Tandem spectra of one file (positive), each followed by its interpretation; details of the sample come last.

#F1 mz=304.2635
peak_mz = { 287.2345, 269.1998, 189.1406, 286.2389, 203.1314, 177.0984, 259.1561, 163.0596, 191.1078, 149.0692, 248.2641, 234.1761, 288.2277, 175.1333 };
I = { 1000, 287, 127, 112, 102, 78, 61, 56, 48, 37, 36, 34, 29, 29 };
Best ion formula, uncertain: C20H34NO+. It comes off at 807 s.

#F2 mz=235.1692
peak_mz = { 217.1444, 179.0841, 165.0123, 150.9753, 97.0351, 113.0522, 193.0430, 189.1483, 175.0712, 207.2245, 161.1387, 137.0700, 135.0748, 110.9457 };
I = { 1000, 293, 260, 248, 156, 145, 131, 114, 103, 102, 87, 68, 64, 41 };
Composition C15H23O2+; not identified further. A better scan would help confirm this. Much of the strong signal is not assigned to this ion. It comes off at 767 s.

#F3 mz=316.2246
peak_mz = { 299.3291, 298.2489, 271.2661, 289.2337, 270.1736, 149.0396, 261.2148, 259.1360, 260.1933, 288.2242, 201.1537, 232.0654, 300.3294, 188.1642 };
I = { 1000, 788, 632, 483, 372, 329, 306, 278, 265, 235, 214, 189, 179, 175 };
Best ion formula, uncertain: C18H31NNaO2+. This ion alone may not settle the call. Much of the strong signal is not assigned to this ion. It comes off at 755 s.

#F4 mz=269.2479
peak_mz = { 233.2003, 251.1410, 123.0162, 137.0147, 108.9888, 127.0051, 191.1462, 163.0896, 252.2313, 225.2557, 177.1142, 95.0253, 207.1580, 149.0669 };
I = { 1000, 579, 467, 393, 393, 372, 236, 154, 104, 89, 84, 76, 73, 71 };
Composition C17H33O2+; not identified further. A better scan would help confirm this. Much of the strong signal is not assigned to this ion. It comes off at 777 s.

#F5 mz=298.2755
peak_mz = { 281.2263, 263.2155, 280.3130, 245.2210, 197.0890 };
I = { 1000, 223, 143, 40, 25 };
Best ion formula, uncertain: C18H36NO2+. A better scan would help confirm this. Much of the strong signal is not assigned to this ion. It comes off at 803 s.

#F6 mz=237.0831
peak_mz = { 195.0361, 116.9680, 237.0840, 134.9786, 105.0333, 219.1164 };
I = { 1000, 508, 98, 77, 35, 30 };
Reads as calcium adduct ion (CaC8H21O3S+). (p = 0.93). It comes off at 762 s.

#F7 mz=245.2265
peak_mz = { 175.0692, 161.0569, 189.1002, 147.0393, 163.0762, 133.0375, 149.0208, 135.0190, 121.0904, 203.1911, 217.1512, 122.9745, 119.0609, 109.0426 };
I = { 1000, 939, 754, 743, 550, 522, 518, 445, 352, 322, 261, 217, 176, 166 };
Composition C18H29+; not identified further. A better scan would help confirm this. Much of the strong signal is not assigned to this ion. It comes off at 752 s.

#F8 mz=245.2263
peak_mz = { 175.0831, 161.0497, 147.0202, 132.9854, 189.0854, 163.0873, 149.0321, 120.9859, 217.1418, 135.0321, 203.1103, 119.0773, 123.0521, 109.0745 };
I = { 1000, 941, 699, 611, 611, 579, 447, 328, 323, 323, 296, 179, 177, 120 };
Composition C18H29+; not identified further. A better scan would help confirm this. Much of the strong signal is not assigned to this ion. It comes off at 815 s.

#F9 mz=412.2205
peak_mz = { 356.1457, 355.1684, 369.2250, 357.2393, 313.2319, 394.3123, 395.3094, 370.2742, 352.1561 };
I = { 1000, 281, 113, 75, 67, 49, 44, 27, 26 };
Best ion formula, uncertain: C21H31N3NaO4+. This ion alone may not settle the call. Much of the strong signal is not assigned to this ion. It comes off at 797 s.

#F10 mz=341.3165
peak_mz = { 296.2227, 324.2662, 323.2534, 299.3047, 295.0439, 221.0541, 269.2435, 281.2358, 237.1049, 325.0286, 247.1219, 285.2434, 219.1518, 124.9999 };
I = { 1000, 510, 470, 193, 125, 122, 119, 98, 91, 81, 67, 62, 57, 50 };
Best ion formula, uncertain: C20H41N2O2+. A better scan would help confirm this. Much of the strong signal is not assigned to this ion. It comes off at 791 s.

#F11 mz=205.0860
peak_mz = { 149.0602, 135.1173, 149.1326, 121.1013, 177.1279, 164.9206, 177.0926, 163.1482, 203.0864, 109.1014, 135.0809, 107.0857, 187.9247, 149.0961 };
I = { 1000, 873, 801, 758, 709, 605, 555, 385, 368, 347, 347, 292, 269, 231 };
Best ion formula, uncertain: C12H13O3+. It comes off at 800 s.

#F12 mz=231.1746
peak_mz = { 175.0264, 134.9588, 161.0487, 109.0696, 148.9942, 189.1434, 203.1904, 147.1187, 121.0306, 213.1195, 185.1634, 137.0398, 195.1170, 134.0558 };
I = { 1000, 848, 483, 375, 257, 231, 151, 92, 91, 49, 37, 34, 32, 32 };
Composition C16H23O+; not identified further. A better scan would help confirm this. Much of the strong signal is not assigned to this ion. It comes off at 786 s.

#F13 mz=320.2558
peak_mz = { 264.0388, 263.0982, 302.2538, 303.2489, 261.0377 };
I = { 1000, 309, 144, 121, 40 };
Composition C18H35NNaO2+; not identified further. This ion alone may not settle the call. It comes off at 734 s.

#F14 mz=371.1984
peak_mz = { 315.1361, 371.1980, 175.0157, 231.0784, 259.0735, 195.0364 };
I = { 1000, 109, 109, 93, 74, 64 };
Formula candidates: C19H32O5P+, score 0.38. Neutral losses: C4H8 to 315.1361. It comes off at 758 s.

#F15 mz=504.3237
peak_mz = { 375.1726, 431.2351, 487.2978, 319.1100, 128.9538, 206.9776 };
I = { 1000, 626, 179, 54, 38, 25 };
Best ion formula, uncertain: C29H47NO4P+. (p = 0.59). It comes off at 764 s.
Peak formulas, by exact mass: 319.1100 = C17H20O4P+ loss of C12H27N; 375.1726 = C21H28O4P+ loss of C8H19N; 431.2351 = C25H36O4P+ loss of C4H11N; 487.2978 = C29H44O4P+ loss of NH3
Structure candidates for C29H43O4P [M+NH4]+, most likely first: 47% CC(C)(C)c1cc2c(c(C(C)(C)C)c1)OP(=O)(O)Oc1c(cc(C(C)(C)C)cc1C(C)(C)C)C2; 53% something else

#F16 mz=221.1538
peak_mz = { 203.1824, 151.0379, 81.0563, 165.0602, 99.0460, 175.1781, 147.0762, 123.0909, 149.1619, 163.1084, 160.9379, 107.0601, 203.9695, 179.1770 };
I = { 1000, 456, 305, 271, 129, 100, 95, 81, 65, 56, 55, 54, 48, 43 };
Composition C14H21O2+; not identified further. A better scan would help confirm this. Much of the strong signal is not assigned to this ion. It comes off at 799 s.

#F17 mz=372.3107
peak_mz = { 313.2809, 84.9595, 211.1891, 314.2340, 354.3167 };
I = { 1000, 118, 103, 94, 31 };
Best ion formula, uncertain: C21H42NO4+. Much of the strong signal is not assigned to this ion. It comes off at 822 s.

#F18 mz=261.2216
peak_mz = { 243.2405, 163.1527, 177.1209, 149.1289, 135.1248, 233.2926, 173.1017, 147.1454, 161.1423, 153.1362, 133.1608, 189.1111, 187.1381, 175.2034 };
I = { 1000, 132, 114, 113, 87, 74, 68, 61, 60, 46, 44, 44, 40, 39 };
Composition C18H29O+; not identified further. A better scan would help confirm this. Much of the strong signal is not assigned to this ion. It comes off at 792 s.

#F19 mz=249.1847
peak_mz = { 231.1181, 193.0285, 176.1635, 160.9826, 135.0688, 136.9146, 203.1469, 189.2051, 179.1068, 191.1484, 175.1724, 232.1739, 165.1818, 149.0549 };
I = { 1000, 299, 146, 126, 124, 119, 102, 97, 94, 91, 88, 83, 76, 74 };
Composition C16H25O2+; not identified further. A better scan would help confirm this. Much of the strong signal is not assigned to this ion. It comes off at 810 s.

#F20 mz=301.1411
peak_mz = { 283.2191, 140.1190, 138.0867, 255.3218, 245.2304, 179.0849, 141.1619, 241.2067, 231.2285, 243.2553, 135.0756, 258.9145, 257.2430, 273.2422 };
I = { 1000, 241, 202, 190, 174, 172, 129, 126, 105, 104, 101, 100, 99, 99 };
Best ion formula, uncertain: C16H22NaO4+. Much of the strong signal is not assigned to this ion. It comes off at 804 s.

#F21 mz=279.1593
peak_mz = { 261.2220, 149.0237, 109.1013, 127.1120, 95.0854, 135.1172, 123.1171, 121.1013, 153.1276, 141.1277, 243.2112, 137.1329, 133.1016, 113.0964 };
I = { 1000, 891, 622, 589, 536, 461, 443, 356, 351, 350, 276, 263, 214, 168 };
Ion C16H23O4+, likely [M+H]+ of C16H22O4; structure open. (p = 1.00). It comes off at 800 s.
Peak formulas, by exact mass: 95.0854 = C7H11+ loss of C9H12O4; 109.1013 = C8H13+ loss of C8H10O4; 113.0964 = C7H13O+ loss of C9H10O3; 121.1013 = C9H13+ loss of C7H10O4; 123.1171 = C9H15+ loss of C7H8O4; 127.1120 = C8H15O+ loss of C8H8O3; 133.1016 = C10H13+ loss of C6H10O4; 135.1172 = C10H15+ loss of C6H8O4; 137.1329 = C10H17+ loss of C6H6O4; 141.1277 = C9H17O+ loss of C7H6O3; 149.0237 = C8H5O3+ loss of C8H18O; 153.1276 = C10H17O+ loss of C6H6O3
Structure candidates for C16H22O4 [M+H]+, most likely first: 25% Dibutyl phthalate, CCCCOC(=O)c1ccccc1C(=O)OCCCC; 5% Diisobutyl phthalate, CC(C)COC(=O)c1ccccc1C(=O)OCC(C)C; 70% something else

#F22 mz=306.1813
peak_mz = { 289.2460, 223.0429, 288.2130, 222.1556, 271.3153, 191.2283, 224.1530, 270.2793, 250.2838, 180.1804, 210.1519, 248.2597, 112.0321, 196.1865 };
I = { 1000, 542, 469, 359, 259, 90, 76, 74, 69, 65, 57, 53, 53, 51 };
Best ion formula, uncertain: C16H24N3O3+. A better scan would help confirm this. Much of the strong signal is not assigned to this ion. It comes off at 793 s.

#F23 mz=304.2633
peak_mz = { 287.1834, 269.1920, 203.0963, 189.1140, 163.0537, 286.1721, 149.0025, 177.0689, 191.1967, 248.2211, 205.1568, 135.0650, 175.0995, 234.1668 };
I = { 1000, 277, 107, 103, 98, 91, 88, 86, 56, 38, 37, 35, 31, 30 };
Composition C20H34NO+; not identified further. A better scan would help confirm this. Much of the strong signal is not assigned to this ion. It comes off at 748 s.

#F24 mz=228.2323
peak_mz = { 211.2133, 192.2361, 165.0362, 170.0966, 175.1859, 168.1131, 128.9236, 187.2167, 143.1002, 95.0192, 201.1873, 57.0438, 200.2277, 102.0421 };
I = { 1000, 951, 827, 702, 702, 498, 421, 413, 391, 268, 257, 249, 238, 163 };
No annotation. It comes off at 809 s.

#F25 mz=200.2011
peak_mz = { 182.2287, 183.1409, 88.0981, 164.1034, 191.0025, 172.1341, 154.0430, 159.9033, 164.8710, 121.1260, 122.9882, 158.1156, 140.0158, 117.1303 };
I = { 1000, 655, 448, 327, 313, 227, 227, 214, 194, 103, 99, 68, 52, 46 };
Best ion formula, uncertain: C12H26NO+. Much of the strong signal is not assigned to this ion. It comes off at 744 s.

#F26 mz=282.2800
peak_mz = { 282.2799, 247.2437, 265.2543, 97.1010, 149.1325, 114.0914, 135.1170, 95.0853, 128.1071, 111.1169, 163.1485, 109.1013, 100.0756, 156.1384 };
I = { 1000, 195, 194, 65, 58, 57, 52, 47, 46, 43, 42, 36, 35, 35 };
Composition C18H36NO+; not identified further. Likely class: Fatty Acyls. (p = 0.98). It comes off at 782 s.
Peak formulas, by exact mass: 95.0853 = C7H11+ loss of C11H25NO; 97.1010 = C7H13+ loss of C11H23NO; 100.0756 = C5H10NO+ loss of C13H26; 109.1013 = C8H13+ loss of C10H23NO; 111.1169 = C8H15+ loss of C10H21NO; 114.0914 = C6H12NO+ loss of C12H24; 128.1071 = C7H14NO+ loss of C11H22; 135.1170 = C10H15+ loss of C8H21NO; 149.1325 = C11H17+ loss of C7H19NO; 156.1384 = C9H18NO+ loss of C9H18; 282.2799 = precursor

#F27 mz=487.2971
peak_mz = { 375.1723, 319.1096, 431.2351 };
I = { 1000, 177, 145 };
[M+H]+ of C29H43O4P; best candidate, uncertain: CC(C)(C)c1cc2c(c(C(C)(C)C)c1)OP(=O)(O)Oc1c(cc(C(C)(C)C)cc1C(C)(C)C)C2. Likely class: Organic phosphoric acids and derivatives. (p = 0.54). It comes off at 765 s.
Peak formulas, by exact mass: 319.1096 = C17H20O4P+ loss of C12H24; 375.1723 = C21H28O4P+ loss of C8H16; 431.2351 = C25H36O4P+ loss of C4H8
Structure candidates for C29H43O4P [M+H]+, most likely first: 54% CC(C)(C)c1cc2c(c(C(C)(C)C)c1)OP(=O)(O)Oc1c(cc(C(C)(C)C)cc1C(C)(C)C)C2; 4% CC(C)(C)c1ccc2c(C(C)(C)C)c1Cc1c(C(C)(C)C)ccc(c1C(C)(C)C)OP(=O)(O)O2; 4% COP1(=O)Oc2c(cc(C(C)(C)C)cc2C(C)(C)C)-c2cc(C(C)(C)C)cc(C(C)(C)C)c2O1; 4% CC(C)(C)c1cc2c(c(C(C)(C)C)c1)Cc1c(cc(C(C)(C)C)cc1C(C)(C)C)OP(=O)(O)O2; 34% something else

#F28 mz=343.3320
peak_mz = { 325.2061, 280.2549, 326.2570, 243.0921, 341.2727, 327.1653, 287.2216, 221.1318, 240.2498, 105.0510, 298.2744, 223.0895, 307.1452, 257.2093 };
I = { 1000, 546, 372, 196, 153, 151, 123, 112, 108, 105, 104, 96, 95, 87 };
Best ion formula, uncertain: C20H43N2O2+. A better scan would help confirm this. Much of the strong signal is not assigned to this ion. It comes off at 742 s.

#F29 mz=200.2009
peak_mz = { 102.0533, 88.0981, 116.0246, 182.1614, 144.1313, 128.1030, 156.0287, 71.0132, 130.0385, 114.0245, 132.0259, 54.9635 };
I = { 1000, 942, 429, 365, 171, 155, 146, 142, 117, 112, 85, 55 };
Best ion formula, uncertain: C12H26NO+. Much of the strong signal is not assigned to this ion. It comes off at 805 s.

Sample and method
Sample origin: Homo sapiens
Instrument: LTQ Orbitrap Velos
Time: 12 hours
Treatment: mock infection
Material: Calu-3 2B4 cells
Method: lipidomics, positive mode
Data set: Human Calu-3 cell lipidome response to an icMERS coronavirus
